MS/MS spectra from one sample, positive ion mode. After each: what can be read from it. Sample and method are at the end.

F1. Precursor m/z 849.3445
849.3447 : 10000 <C33H53N8O18+ (precursor)> / 375.1877 : 3809 / 245.0772 : 3267 / 242.1502 : 2742 / 262.1043 : 2678 / 570.2392 : 1937 / 475.1642 : 1932 / 588.2548 : 1787 / 217.0823 : 1782 / 358.1617 : 1726 / 244.0951 : 1520 <C14H14NO3+> / 619.2570 : 1375 / 231.0956 : 1312 / 716.3123 : 1238
-> Tentative composition C33H53N8O18+. Retention 83 s.

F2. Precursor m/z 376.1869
233.1286 : 10000 <C13H17N2O2+> / 136.0751 : 7939 <C8H10NO+> / 116.0699 : 2832 <C5H10NO2+> / 279.1349 : 1713 / 234.1301 : 1622 / 261.1241 : 783 / 137.0788 : 605 / 119.0481 : 487 <C8H7O+> / 129.1017 : 244 / 280.1414 : 242
-> [M+H]+ of C19H25N3O5; a weak lead is Pro-Tyr-Pro, O=C(NC(Cc1ccc(O)cc1)C(=O)N1CCCC1C(=O)O)C1CCCN1 or something close to it. Class: Polypeptides. Retention 85 s.
Candidates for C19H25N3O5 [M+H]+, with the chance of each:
- Pro-Tyr-Pro, O=C(NC(Cc1ccc(O)cc1)C(=O)N1CCCC1C(=O)O)C1CCCN1 64%
- Tyr-Pro-Pro, NC(Cc1ccc(O)cc1)C(=O)N1CCCC1C(=O)N1CCCC1C(=O)O 8%
- none of these 28%

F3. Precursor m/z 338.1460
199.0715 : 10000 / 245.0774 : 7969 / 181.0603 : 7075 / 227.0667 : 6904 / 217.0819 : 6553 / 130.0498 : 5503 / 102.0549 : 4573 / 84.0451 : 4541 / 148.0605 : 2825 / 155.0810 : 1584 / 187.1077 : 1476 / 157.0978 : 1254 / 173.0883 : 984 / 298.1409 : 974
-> By mass alone: 102.0549 C4H8NO2+, 84.0451 C4H6NO+. Commonly read as 84.0451 (glutamate or glutamine fragment), though other structures fit. No confident formula. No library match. Retention 89 s.

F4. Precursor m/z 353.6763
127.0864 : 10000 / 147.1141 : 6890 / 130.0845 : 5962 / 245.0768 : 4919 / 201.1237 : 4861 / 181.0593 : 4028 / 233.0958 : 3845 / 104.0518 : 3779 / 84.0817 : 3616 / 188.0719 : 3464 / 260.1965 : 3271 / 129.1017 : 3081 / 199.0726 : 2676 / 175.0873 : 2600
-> By mass alone: 84.0817 C5H10N+. Commonly read as 84.0817 (lysine or pipecolate immonium), though other structures fit. No confident formula. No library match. Retention 89 s.

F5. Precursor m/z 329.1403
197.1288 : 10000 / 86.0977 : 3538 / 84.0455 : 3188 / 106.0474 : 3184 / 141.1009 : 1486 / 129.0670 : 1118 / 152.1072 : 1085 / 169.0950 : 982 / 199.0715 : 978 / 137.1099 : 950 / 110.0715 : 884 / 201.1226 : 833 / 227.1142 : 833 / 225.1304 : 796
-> By mass alone: 152.1072 C9H14NO+. No confident formula. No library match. Retention 89 s.

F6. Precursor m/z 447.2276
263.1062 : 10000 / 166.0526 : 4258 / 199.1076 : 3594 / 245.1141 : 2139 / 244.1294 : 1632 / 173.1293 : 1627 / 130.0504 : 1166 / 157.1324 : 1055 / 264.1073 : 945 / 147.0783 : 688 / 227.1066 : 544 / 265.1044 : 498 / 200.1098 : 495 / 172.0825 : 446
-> Probably not a sample metabolite as such: magnesium adduct ion, MgC15H36N4O8Na+. Retention 90 s.

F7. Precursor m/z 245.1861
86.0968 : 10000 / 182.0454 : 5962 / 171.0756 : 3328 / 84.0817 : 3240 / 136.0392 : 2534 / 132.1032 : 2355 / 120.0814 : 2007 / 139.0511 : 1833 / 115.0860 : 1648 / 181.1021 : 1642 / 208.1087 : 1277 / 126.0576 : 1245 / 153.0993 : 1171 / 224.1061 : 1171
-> Tentative composition C12H25N2O3+. Much of the strong signal is not assigned to this ion. Retention 90 s.

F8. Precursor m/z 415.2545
183.1488 : 10000 <C10H19N2O+> / 316.1867 : 5410 <C14H26N3O5+ (loss of C5H9NO)> / 211.1435 : 5166 <C11H19N2O2+> / 197.1283 : 2837 <C10H17N2O2+> / 219.1342 : 2292 <C9H19N2O4+> / 169.1320 : 1664 <C9H17N2O+> / 184.1512 : 931 / 183.1110 : 789 <C9H15N2O2+> / 212.1467 : 740 / 317.1858 : 594 <C18H25N2O3+ (loss of CH10N2O3)> / 310.2131 : 538 <C16H28N3O3+> / 298.1754 : 505 <C14H24N3O4+> / 415.2506 : 500 <C19H35N4O6+ (precursor)> / 198.1318 : 429
-> Ion C19H35N4O6+, likely [M+H]+ of C19H34N4O6; structure open. Class: Polypeptides. Retention 91 s.

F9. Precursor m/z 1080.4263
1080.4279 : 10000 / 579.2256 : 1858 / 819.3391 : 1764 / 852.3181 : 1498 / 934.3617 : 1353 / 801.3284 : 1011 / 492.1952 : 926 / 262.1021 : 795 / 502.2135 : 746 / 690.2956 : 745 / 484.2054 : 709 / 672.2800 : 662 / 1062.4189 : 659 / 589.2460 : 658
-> Precursor loses C6H10O4 to 934.3617. No confident formula. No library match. Retention 92 s.

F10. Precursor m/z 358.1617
167.0815 : 10000 <C8H11N2O2+> / 195.0764 : 4504 <C9H11N2O3+> / 229.1183 : 4304 <C10H17N2O4+> / 84.0447 : 4285 <C4H6NO+> / 183.1126 : 4248 <C9H15N2O2+> / 118.0869 : 3381 <C5H12NO2+> / 183.0786 : 3157 <C13H11O+> / 102.0535 : 3125 <C4H8NO2+> / 155.0809 : 2759 <C7H11N2O2+> / 213.0869 : 2466 <C9H13N2O4+> / 110.0691 : 1782 / 139.0842 : 1715 / 130.0499 : 1532 <C5H8NO3+> / 168.0812 : 1440 <C12H10N+>
-> Tentative composition C15H24N3O7+. This spectrum alone may not be enough to confirm it. Retention 93 s.

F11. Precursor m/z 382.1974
207.1494 : 10000 <C12H19N2O+> / 164.1072 : 3213 <C10H14NO+> / 208.1525 : 1248 / 339.1527 : 1053 <C16H23N2O6+ (loss of C2H5N)> / 136.0761 : 988 <C8H10NO+> / 235.1443 : 885 <C13H19N2O2+> / 108.0811 : 827 <C7H10N+> / 382.1973 : 776 <C18H28N3O6+ (precursor)> / 192.1016 : 692 <C11H14NO2+> / 179.1537 : 512 <C11H19N2+> / 240.0881 : 302 / 120.0808 : 274 / 165.1116 : 245 / 364.1854 : 218
-> Tentative composition C18H28N3O6+. Retention 93 s.

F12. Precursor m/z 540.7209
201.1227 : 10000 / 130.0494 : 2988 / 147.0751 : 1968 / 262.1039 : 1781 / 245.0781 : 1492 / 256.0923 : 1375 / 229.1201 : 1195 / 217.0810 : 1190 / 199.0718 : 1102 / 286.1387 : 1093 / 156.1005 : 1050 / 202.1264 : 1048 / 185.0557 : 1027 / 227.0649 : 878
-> By mass alone: 147.0751 C5H11N2O3+, 130.0494 C5H8NO3+. No confident formula. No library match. Retention 93 s.

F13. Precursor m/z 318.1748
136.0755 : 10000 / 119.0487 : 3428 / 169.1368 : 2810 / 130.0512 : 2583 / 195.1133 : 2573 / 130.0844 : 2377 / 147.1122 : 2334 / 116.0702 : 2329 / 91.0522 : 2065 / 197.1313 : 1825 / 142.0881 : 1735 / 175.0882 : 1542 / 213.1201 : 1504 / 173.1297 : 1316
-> By mass alone: 116.0702 C5H10NO2+. No confident formula. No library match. Retention 96 s.

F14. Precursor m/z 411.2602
213.1230 : 10000 <C10H17N2O3+> / 116.0701 : 1199 <C5H10NO2+> / 214.1254 : 1069 / 171.1487 : 902 <C9H19N2O+> / 199.1439 : 263
-> Likely CC(C)C(N)C(=O)NC(C(=O)N1CCCC1C(=O)N1CCCC1C(=O)O)C(C)C or a close isomer (C20H34N4O5, [M+H]+). Retention 101 s.
Candidates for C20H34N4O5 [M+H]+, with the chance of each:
- CC(C)C(N)C(=O)NC(C(=O)N1CCCC1C(=O)N1CCCC1C(=O)O)C(C)C 78%
- none of these 22%

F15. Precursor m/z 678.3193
244.1290 : 10000 / 678.3206 : 8667 <C29H44N9O10+ (precursor)> / 435.1978 : 8384 / 304.1042 : 7847 / 322.1144 : 7549 / 417.1890 : 7500 / 235.0820 : 4795 / 407.2045 : 4705 / 389.1949 : 2676 / 418.1909 : 1882 / 436.2009 : 1726 / 323.1187 : 1256 / 147.0758 : 1187 <C5H11N2O3+> / 305.1061 : 1184
-> Tentative composition C29H44N9O10+. Retention 107 s.

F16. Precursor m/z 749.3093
276.1339 : 10000 <C14H18N3O3+> / 120.0800 : 9092 <C8H10N+> / 165.1024 : 9004 <C9H13N2O+> / 345.1564 : 5244 / 749.3105 : 4514 <C32H45N8O13+ (precursor)> / 147.0758 : 4285 <C5H11N2O3+> / 474.1977 : 3154 / 259.1083 : 3076 / 258.1093 : 2952 / 311.0895 : 2367 / 328.1222 : 2328 / 198.0833 : 1936 / 241.0798 : 1449 / 310.1045 : 1421
-> Tentative composition C32H45N8O13+. Retention 107 s.
Candidates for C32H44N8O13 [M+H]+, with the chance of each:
- C=C(NC(=O)C(CCC(N)=O)NC(=O)C(N)Cc1ccccc1)C(=O)NC(CCC(=O)O)C(=O)NC(CCC(=O)O)C(=O)NC(CCC(N)=O)C(=O)O (in silico) 12%
- none of these 88%

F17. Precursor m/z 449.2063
185.0920 : 10000 <C8H13N2O3+> / 175.1079 : 6201 <C7H15N2O3+> / 130.0858 : 5654 <C6H12NO2+> / 116.0705 : 4819 <C5H10NO2+> / 203.1030 : 4773 <C8H15N2O4+> / 104.0527 : 3901 <C4H10NS+> / 247.1116 : 3645 <C10H19N2O3S+> / 141.0652 : 2778 <C6H9N2O2+> / 157.0969 : 2764 <C7H13N2O2+> / 316.1352 : 1382 <C14H22NO7+> / 186.0960 : 1293 / 205.1018 : 1026 / 196.1083 : 901 / 244.1097 : 884
-> [M+H]+ of C18H32N4O7S; a weak lead is CSCCC(NC(=O)C(NC(=O)C(N)C(C)O)C(C)O)C(=O)N1CCCC1C(=O)O or something close to it. Class: Carboxylic acids and derivatives. Retention 110 s.
Candidates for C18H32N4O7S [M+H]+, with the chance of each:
- CSCCC(NC(=O)C(NC(=O)C(N)C(C)O)C(C)O)C(=O)N1CCCC1C(=O)O 60%
- none of these 40%

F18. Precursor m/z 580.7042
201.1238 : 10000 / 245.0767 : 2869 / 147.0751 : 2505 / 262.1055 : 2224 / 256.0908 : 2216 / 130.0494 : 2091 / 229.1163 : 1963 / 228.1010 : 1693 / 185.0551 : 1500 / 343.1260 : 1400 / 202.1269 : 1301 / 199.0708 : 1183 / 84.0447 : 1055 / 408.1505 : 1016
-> By mass alone: 147.0751 C5H11N2O3+, 130.0494 C5H8NO3+, 84.0447 C4H6NO+. No confident formula. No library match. Retention 111 s.

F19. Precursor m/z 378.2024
136.0752 : 10000 <C8H10NO+> / 235.1436 : 1945 <C13H19N2O2+> / 116.0705 : 1770 <C5H10NO2+> / 137.0787 : 645 / 190.1223 : 402 <C12H16NO+> / 236.1469 : 303 / 119.0494 : 300
-> Likely Tyr-Val-Pro, CC(C)C(NC(=O)C(N)Cc1ccc(O)cc1)C(=O)N1CCCC1C(=O)O or a close isomer (C19H27N3O5, [M+H]+). Class: Carboxylic acids and derivatives. Retention 113 s.
Candidates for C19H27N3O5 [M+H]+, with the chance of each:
- Tyr-Val-Pro, CC(C)C(NC(=O)C(N)Cc1ccc(O)cc1)C(=O)N1CCCC1C(=O)O 79%
- none of these 21%

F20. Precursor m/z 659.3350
659.3346 : 10000 <C27H47N8O11+ (precursor)> / 243.1084 : 6836 / 390.1622 : 4690 / 373.1364 : 4568 <C14H21N4O8+> / 355.1248 : 4023 / 171.1120 : 3689 <C8H15N2O2+> / 258.1080 : 3594 / 276.1199 : 3398 / 384.2253 : 3381 / 259.0928 : 2952 / 356.1093 : 2314 / 226.0823 : 2234 / 132.0766 : 2122 <C4H10N3O2+> / 270.1818 : 2042
-> Ion C27H47N8O11+, likely [M+H]+ of C27H46N8O11; structure open. Retention 114 s.
Candidates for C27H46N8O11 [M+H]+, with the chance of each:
- CCC(C)C(N)C(=O)NCC(=O)NC(C(=O)NC(CC(N)=O)C(=O)NC(CCC(N)=O)C(=O)NC(CCC(=O)O)C(=O)O)C(C)C (in silico) 16%
- none of these 84%

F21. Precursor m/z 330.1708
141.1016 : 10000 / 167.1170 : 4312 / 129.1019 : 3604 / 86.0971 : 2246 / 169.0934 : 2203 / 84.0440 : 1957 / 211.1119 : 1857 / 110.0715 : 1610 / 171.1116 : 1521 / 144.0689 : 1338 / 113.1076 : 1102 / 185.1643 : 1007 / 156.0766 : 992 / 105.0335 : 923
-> By mass alone: 113.1076 C6H13N2+, 86.0971 C5H12N+, 84.0440 C4H6NO+. Commonly read as 86.0971 (leucine or isoleucine immonium), 84.0440 (glutamate or glutamine fragment), though other structures fit. No confident formula. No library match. Retention 117 s.

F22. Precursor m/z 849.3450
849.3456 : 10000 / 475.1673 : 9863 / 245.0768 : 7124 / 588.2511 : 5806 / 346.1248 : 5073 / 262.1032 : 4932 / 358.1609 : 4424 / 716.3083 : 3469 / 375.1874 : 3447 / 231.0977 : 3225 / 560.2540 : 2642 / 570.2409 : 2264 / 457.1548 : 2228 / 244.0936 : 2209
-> Tentative composition C33H53N8O18+. Retention 119 s.

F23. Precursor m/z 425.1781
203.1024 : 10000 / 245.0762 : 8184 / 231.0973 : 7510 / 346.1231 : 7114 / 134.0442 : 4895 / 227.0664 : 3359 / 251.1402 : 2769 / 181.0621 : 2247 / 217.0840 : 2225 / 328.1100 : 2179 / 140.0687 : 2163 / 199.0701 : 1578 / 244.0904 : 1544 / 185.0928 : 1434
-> No confident formula. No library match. Retention 120 s.

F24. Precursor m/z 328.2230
116.0701 : 10000 <C5H10NO2+> / 185.1640 : 7837 <C10H21N2O+> / 86.0966 : 6396 <C5H12N+> / 186.1668 : 1039 / 117.0737 : 827 / 229.1561 : 669 / 213.1589 : 659 <C11H21N2O2+> / 87.0988 : 219
-> [M+H]+ of C16H29N3O4; a weak lead is Leu-Val-Pro, CC(C)CC(N)C(=O)NC(C(=O)N1CCCC1C(=O)O)C(C)C or something close to it. Class: Carboxylic acids and derivatives. Retention 122 s.
Candidates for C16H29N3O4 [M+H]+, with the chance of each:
- Ile-Val-Pro, CCC(C)C(N)C(=O)NC(C(=O)N1CCCC1C(=O)O)C(C)C 10%
- Val-Ile-Pro, CCC(C)C(NC(=O)C(N)C(C)C)C(=O)N1CCCC1C(=O)O 8%
- Leu-Val-Pro, CC(C)CC(N)C(=O)NC(C(=O)N1CCCC1C(=O)O)C(C)C 6%
- Val-Leu-Pro, CC(C)CC(NC(=O)C(N)C(C)C)C(=O)N1CCCC1C(=O)O 4%
- none of these 72%

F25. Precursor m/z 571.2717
187.1071 : 10000 <C8H15N2O3+> / 268.0928 : 5381 / 286.1030 : 3250 <C11H16N3O6+> / 367.1607 : 1738 / 258.1081 : 1322 <C10H16N3O5+> / 240.0990 : 1290 / 185.0551 : 1277 / 188.1097 : 1025 / 269.0957 : 950 / 339.1664 : 823 <C15H23N4O5+> / 185.1646 : 547 <C10H21N2O+> / 244.1309 : 509 <C15H18NO2+> / 287.1076 : 499 / 357.1774 : 343
-> Ion C24H39N6O10+, likely [M+H]+ of C24H38N6O10; structure open. Retention 123 s.

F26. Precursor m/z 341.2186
244.1669 : 10000 / 147.1133 : 4163 <C6H15N2O2+> / 226.1534 : 3838 <C11H20N3O2+> / 129.1023 : 3423 <C6H13N2O+> / 110.0738 : 2021 / 263.0748 : 1656 / 281.0804 : 1490 / 148.1137 : 1436 / 136.0785 : 1387 / 171.0750 : 1324 <C7H11N2O3+> / 188.1093 : 1290 / 245.1685 : 1263 / 197.1293 : 1256 / 299.0909 : 1256
-> Ion C16H29N4O4+, likely [M+H]+ of C16H28N4O4; structure open. A better scan would help confirm this. Retention 128 s.
Candidates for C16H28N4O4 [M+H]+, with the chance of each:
- prolylprolyllysine, NCCCCC(NC(=O)C1CCCN1C(=O)C1CCCN1)C(=O)O 31%
- none of these 69%

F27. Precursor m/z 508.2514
110.0711 : 10000 <C5H8N3+> / 227.1138 : 8198 <C9H15N4O3+> / 508.2520 : 7764 <C22H34N7O7+ (precursor)> / 391.2088 : 4583 <C18H27N6O4+> / 419.2040 : 2717 / 209.1027 : 1616 / 392.2087 : 889 <C15H30N5O7+> / 228.1173 : 865 / 437.2174 : 741 / 181.1063 : 694 / 111.0734 : 673 / 490.2410 : 605 <C22H32N7O6+ (loss of H2O)> / 373.1976 : 538 / 156.0776 : 509
-> Ion C22H34N7O7+, likely [M+H]+ of C22H33N7O7; structure open. Class: Polypeptides. Retention 128 s.

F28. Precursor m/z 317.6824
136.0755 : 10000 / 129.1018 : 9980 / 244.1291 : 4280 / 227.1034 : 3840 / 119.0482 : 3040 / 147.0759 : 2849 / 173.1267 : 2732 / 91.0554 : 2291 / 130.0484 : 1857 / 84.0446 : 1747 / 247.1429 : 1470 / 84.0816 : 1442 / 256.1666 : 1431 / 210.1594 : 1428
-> By mass alone: 84.0816 C5H10N+, 84.0446 C4H6NO+. Commonly read as 84.0446 (glutamate or glutamine fragment), though other structures fit. No confident formula. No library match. Retention 131 s.

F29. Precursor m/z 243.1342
197.1279 : 10000 <C10H17N2O2+ (loss of CH2O2)> / 84.0447 : 6670 <C4H6NO+> / 86.0956 : 3232 <C5H12N+> / 169.1304 : 3069 / 152.1083 : 2554 / 141.1022 : 2347 <C7H13N2O+> / 228.1851 : 1781 / 113.1071 : 1681 <C6H13N2+> / 112.0837 : 1328 / 141.0667 : 1238 / 96.0402 : 1003 / 129.0690 : 964 <C10H9+> / 110.0697 : 902 / 142.1064 : 902
-> Ion C11H19N2O4+, likely [M+H]+ of C11H18N2O4; structure open. Retention 134 s.
Candidates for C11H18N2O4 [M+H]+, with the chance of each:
- Pyroglutamylleucine, CC(C)CC(NC(=O)C1CCC(=O)N1)C(=O)O 15%
- none of these 85%

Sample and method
Organism: Staphylococcus aureus
Mass spectrometer: impact
Study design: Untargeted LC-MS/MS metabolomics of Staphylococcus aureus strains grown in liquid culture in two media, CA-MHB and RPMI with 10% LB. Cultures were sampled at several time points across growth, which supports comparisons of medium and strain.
This injection: method: positive polarity, MS2; medium: CA-MHB; time: 1.0 h; strain: TCH1516
Data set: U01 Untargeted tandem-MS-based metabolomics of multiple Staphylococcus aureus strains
